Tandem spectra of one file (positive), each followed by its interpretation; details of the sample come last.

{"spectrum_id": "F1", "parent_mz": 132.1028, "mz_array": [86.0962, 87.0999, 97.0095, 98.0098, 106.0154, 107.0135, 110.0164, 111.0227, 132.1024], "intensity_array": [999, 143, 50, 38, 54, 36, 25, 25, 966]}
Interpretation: C6H14NO2+; most likely C6H13NO2 as [M+H]+. No structure assigned. Class: Carboxylic acids and derivatives. This scan alone may not settle the call. Eluted at 660 s.
Peak assignments: m/z 86.0962 C5H12N+ (CH2O2 lost) | m/z 132.1024 C6H14NO2+ (precursor)
Structure candidates for C6H13NO2 [M+H]+, most likely first: Leucine, CC(C)CC(N)C(=O)O: 47% | Isoleucine, CCC(C)C(N)C(=O)O: 6% | other: 47%

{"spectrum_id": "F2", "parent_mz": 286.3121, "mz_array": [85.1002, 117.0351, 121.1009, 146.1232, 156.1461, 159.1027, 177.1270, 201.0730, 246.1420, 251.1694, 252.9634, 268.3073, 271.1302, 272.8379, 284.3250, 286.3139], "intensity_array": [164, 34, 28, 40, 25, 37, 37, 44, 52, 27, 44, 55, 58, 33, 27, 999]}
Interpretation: Tentative composition C18H40NO+. This scan alone may not settle the call. Eluted at 643 s.

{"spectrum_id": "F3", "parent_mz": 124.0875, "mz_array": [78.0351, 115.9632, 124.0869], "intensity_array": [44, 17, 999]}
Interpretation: C6H10N3+; most likely C6H9N3 as [M+H]+. No structure assigned. This scan alone may not settle the call. Eluted at 664 s.
Peak assignments: m/z 78.0351 C5H4N+ (CH6N2 lost) | m/z 124.0869 C6H10N3+ (precursor)
Structure candidates for C6H9N3 [M+H]+, most likely first: benzene-1,2,3-triamine, Nc1cccc(N)c1N: 21% | 5,6-diaminohexa-3,5-dienenitrile, N#CCC=CC(N)=CN: 8% | 3-methanimidoyl-2,5-dihydropyridin-2-amine, N=CC1=CCC=NC1N: 7% | other: 64%

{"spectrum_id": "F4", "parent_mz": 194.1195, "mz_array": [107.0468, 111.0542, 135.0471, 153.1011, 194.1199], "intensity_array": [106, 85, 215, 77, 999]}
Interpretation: Tentative composition C11H16NO2+. This scan alone may not settle the call. Eluted at 670 s.

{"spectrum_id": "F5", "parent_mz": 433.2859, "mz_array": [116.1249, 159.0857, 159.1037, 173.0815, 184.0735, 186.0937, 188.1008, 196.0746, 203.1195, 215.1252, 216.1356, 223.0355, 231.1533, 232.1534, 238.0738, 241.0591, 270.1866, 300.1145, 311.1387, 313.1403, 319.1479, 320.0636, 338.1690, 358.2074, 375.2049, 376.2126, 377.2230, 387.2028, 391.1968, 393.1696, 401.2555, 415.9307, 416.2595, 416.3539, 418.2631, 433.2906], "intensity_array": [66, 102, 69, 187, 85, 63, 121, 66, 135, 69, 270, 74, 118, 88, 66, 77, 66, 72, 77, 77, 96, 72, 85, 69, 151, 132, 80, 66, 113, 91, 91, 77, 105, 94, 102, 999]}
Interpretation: Losses from the precursor: NH3 to 416.2595, C4H8 to 377.2230. Candidate ion formulas, none certain: C20H41N4O4S+ 0.24. Eluted at 654 s.

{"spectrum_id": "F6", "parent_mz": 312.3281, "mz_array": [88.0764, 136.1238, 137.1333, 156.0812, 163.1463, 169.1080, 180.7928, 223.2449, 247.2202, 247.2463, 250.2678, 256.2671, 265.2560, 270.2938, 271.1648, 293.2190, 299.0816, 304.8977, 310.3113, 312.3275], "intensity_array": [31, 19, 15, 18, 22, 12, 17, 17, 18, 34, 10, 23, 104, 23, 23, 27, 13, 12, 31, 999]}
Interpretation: Tentative composition C20H42NO+. This scan alone may not settle the call. Eluted at 662 s.

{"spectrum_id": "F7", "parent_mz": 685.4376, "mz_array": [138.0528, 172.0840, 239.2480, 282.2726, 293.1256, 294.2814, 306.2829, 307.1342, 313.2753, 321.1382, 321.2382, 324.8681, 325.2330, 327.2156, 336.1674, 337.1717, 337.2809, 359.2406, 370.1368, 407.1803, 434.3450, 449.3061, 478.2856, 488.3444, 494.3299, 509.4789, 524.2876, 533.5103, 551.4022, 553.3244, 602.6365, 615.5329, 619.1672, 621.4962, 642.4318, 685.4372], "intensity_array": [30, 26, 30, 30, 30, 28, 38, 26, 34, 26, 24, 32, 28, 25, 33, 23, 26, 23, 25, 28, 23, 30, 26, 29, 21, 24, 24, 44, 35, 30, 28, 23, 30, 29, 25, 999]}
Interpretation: Composition C42H63NaO4P+; not identified further. This ion alone may not settle the call. Eluted at 643 s.

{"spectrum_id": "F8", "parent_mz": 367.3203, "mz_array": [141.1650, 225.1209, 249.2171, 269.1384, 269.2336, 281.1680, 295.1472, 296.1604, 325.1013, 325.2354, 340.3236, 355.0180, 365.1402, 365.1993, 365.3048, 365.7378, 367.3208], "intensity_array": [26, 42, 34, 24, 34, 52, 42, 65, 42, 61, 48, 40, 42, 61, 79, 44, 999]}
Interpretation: Tentative composition C21H44NaO3+. This scan alone may not settle the call. Eluted at 676 s.

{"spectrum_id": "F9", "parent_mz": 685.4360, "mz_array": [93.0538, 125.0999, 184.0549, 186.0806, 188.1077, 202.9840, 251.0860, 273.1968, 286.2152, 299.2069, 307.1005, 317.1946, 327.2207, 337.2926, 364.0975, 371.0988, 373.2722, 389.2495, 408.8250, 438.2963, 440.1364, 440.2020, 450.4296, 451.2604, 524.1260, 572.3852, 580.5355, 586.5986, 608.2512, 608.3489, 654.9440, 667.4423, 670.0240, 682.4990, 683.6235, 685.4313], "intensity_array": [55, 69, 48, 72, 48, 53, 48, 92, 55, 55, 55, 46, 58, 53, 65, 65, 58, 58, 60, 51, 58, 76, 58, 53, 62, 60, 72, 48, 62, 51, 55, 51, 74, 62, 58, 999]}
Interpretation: Composition C42H63NaO4P+; not identified further. This ion alone may not settle the call. Eluted at 646 s.

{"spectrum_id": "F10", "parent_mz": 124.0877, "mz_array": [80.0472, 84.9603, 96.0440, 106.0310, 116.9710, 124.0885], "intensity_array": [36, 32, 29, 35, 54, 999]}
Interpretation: Tentative composition C6H10N3+. This scan alone may not settle the call. Eluted at 666 s.

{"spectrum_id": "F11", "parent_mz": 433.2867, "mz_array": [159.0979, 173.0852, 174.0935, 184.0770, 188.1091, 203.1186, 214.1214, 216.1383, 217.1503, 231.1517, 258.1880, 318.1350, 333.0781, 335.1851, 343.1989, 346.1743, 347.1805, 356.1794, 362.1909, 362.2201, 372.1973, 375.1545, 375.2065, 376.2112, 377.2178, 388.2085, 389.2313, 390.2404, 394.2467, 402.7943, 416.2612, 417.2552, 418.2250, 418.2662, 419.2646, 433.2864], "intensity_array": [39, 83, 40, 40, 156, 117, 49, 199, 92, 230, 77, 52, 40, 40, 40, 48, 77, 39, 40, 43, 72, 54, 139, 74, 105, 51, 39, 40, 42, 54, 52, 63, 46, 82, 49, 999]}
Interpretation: C28H37N2O2+; most likely C28H36N2O2 as [M+H]+. No structure assigned. Eluted at 655 s.
Peak assignments: m/z 174.0935 C11H12NO+ | m/z 184.0770 C12H10NO+ | m/z 188.1091 C12H14NO+ | m/z 203.1186 C12H15N2O+ | m/z 214.1214 C14H16NO+ | m/z 216.1383 C14H18NO+ | m/z 231.1517 C14H19N2O+ | m/z 258.1880 C17H24NO+ | m/z 347.1805 C22H23N2O2+ (C6H14 lost) | m/z 375.2065 C24H27N2O2+ (C4H10 lost) | m/z 390.2404 C26H32NO2+ (C2H5N lost) | m/z 416.2612 C28H34NO2+ (NH3 lost) | m/z 417.2552 C27H33N2O2+ (CH4 lost) | m/z 433.2864 C28H37N2O2+ (precursor)
Structure candidates for C28H36N2O2 [M+H]+, most likely first: CCOc1ccc2c(c1)C(C)=CC(C)(C)N2c1cc(OCC)cc2c1NC(C)(C)C=C2C: 44% | other: 56%

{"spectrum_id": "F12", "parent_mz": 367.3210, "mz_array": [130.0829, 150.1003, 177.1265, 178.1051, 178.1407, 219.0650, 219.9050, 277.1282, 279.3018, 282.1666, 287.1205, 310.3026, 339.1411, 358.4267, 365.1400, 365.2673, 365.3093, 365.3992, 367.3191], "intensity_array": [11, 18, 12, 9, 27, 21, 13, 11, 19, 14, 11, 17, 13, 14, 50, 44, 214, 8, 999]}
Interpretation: Tentative composition C21H44NaO3+. This scan alone may not settle the call. Eluted at 675 s.

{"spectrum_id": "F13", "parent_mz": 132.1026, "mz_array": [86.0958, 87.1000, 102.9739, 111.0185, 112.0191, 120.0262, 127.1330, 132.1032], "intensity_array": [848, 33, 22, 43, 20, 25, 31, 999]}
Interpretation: [M+H]+ of C6H13NO2; a weak lead is Leucine, CC(C)CC(N)C(=O)O or something close to it. Class: Carboxylic acids and derivatives. This scan alone may not settle the call. Eluted at 663 s.
Peak assignments: m/z 86.0958 C5H12N+ (CH2O2 lost) | m/z 132.1032 C6H14NO2+ (precursor)
Structure candidates for C6H13NO2 [M+H]+, most likely first: Leucine, CC(C)CC(N)C(=O)O: 59% | Isoleucine, CCC(C)C(N)C(=O)O: 5% | other: 36%

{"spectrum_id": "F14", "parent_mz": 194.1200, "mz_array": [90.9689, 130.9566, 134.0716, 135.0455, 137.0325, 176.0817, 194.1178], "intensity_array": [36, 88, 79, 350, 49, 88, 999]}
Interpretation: Composition C11H16NO2+; not identified further. This scan alone may not settle the call. Eluted at 668 s.
Peak assignments: m/z 135.0455 C8H7O2+ (C3H9N lost) | m/z 194.1178 C11H16NO2+ (precursor)

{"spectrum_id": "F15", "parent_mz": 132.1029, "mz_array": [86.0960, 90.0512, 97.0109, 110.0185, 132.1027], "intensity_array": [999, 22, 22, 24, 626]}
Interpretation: [M+H]+ of C6H13NO2; a weak lead is Leucine, CC(C)CC(N)C(=O)O or something close to it. Class: Carboxylic acids and derivatives. Eluted at 662 s.
Peak assignments: m/z 86.0960 C5H12N+ (CH2O2 lost) | m/z 132.1027 C6H14NO2+ (precursor)
Structure candidates for C6H13NO2 [M+H]+, most likely first: Leucine, CC(C)CC(N)C(=O)O: 63% | Isoleucine, CCC(C)C(N)C(=O)O: 6% | other: 31%

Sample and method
Organism or sample type: Mus musculus
Mass spectrometer: maXis
Preparation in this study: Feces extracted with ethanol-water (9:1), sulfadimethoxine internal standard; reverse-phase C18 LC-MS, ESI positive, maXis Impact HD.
Genotype: Cd8a knockout
Material: feces
Method: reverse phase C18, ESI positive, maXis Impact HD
Treatment: normal chow diet
Antibiotics: none
Strain: C57Bl/6
Time: 11 months
Extract: ethanol-water (9:1)
Health: CD8KO
Project: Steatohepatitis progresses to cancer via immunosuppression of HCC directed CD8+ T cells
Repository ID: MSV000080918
